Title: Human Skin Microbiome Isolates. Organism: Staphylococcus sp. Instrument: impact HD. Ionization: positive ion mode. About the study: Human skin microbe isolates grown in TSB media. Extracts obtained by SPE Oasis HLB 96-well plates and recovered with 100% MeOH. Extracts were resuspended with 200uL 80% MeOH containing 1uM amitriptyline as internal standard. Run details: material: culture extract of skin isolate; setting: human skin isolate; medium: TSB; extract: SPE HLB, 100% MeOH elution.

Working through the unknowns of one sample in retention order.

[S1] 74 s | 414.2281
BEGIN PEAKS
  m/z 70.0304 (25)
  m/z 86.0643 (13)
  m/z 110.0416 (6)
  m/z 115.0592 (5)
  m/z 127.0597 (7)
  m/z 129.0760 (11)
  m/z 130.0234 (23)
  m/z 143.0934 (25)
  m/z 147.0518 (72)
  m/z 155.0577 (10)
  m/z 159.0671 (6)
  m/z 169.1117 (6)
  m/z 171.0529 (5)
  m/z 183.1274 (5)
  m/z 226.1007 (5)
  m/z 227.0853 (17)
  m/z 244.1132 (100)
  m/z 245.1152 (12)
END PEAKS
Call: Probably not a sample metabolite as such: magnesium adduct ion, MgC18H36N3O4S+.

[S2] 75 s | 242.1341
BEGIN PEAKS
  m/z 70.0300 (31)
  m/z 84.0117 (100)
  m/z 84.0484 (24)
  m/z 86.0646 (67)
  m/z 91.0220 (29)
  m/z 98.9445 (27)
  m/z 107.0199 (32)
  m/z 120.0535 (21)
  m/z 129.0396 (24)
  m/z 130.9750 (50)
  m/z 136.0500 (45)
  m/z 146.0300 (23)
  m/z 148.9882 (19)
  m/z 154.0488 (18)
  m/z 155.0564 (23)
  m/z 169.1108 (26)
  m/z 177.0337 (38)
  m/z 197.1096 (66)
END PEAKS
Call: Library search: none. No confident formula.

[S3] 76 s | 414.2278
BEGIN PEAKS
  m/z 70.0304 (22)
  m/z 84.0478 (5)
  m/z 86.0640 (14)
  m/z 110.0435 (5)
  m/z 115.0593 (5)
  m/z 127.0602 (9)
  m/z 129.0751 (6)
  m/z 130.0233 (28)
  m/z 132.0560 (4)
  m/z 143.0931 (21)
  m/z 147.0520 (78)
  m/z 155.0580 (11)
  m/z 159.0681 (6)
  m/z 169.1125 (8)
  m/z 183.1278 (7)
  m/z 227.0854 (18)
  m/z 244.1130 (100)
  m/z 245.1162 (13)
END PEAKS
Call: Probably not a sample metabolite as such: magnesium adduct ion, MgC18H36N3O4S+.

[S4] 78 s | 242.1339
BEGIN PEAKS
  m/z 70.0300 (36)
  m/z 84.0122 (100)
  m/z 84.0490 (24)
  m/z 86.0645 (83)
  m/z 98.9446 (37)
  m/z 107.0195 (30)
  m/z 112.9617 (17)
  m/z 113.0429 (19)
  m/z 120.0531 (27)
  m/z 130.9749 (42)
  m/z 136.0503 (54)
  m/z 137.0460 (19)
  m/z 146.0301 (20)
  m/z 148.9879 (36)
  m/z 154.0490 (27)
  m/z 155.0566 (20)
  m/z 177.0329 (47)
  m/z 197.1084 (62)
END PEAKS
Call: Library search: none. No confident formula.

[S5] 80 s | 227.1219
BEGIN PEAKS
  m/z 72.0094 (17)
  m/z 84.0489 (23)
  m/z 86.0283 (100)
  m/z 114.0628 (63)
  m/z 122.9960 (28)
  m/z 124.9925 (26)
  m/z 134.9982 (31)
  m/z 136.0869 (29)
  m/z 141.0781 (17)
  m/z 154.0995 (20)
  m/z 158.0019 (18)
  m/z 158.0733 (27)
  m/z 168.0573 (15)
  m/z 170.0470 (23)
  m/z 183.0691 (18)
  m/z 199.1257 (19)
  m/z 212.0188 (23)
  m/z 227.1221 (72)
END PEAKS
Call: Possibly a dimer of the ion at 114.0628. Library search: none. No confident formula. Neutral losses: CO to 199.1257.

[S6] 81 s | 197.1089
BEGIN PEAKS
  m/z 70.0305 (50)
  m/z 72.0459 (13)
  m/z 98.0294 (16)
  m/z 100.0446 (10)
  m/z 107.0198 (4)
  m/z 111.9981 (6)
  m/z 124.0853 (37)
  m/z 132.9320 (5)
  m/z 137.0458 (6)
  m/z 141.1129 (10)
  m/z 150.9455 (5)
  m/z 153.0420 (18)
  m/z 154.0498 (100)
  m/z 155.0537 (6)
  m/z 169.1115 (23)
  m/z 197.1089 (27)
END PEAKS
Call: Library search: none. No confident formula.

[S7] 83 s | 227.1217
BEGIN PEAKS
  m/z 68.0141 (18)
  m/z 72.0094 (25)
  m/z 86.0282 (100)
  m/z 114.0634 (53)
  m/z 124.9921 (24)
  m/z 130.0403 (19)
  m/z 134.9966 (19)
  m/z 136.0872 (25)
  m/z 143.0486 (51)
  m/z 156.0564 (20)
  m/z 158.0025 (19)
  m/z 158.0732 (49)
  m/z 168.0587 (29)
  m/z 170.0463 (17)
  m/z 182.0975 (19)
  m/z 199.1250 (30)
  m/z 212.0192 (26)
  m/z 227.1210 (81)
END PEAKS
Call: Possibly a dimer of the ion at 114.0634. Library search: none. No confident formula.

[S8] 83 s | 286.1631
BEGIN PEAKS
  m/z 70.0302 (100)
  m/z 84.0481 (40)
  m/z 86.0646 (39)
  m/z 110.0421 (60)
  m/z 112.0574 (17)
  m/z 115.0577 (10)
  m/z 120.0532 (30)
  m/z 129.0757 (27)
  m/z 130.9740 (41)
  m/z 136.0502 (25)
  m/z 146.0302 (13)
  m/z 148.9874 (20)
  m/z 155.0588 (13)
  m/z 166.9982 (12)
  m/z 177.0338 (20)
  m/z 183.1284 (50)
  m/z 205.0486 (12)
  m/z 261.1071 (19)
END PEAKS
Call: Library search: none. No confident formula. Small ions: 136.0502 C6H6N3O+.
